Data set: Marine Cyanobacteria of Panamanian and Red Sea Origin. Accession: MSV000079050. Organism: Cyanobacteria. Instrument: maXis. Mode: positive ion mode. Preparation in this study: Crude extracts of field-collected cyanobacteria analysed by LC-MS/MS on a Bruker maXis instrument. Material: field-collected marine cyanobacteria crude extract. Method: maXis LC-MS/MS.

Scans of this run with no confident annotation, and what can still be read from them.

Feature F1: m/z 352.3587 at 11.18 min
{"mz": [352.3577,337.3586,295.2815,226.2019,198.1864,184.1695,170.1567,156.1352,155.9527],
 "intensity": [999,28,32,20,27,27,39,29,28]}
Ion formula probably C23H46NO+.

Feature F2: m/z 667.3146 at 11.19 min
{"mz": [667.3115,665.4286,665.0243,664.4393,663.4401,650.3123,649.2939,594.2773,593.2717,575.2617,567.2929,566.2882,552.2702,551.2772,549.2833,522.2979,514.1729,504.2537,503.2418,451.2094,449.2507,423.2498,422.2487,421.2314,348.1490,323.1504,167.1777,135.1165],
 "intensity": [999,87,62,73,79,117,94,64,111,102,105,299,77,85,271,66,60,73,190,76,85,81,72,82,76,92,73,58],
 "annotation": ["C38H43N4O7+ precursor","","","","","","","","","C35H35N4O4+ (C3H8O3 lost)","","","","","","","","","","","","","","","C24H18N3+","","C12H23+","C10H15+"]}
Likely formula C38H42N4O7 ([M+H]+, ion C38H43N4O7+). A better scan would help confirm this. Confidence 0.80.
Structure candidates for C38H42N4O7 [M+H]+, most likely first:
C=Cc1c(C)c2cc3nc(c4c5nc(cc6[nH]c(cc1[nH]2)c(C)c6CC)C(C)=C5C(=O)OC4(O)C(=O)OCC)C(CCC(=O)OCC)C3C: 32%
COC(=O)CCC1=C(C)C2=NC1=CC1=NC(=Cc3[nH]c(c(=C(C)O)c3C)=CC3=NC(=C2)C(CCC(=O)OC)=C3C)C(C)=C1CCC(=O)OC: 4%
CCOC(=O)CC(O)=c1c(C)c2[nH]c1=CC1=NC(=CC3=NC(=CC4=NC(=C2)C(C)=C4CCC(=O)OC)C(CCC(=O)OC)=C3C)C(C)=C1C: 3%
none of these: 61%

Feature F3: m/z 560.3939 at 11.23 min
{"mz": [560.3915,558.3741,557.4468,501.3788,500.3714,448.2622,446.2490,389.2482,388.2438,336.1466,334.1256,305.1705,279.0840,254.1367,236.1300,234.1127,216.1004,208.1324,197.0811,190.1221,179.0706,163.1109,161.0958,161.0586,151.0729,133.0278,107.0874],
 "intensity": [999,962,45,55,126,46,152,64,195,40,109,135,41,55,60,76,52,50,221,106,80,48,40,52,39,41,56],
 "annotation": ["C31H55NNaO6+ precursor","","","","C29H51NNaO4+ (C2H4O2 lost)","C23H39NNaO6+","C23H37NNaO6+","","C21H35NNaO4+","","C15H21NNaO6+","C16H26NaO4+","","","C13H18NO3+","","","","C10H13O4+","","C10H11O3+","","C11H13O+","","C7H12NaO2+","","C8H11+"]}
Likely formula C31H55NO6 ([M+Na]+, ion C31H55NNaO6+). A better scan would help confirm this. Confidence 0.72.
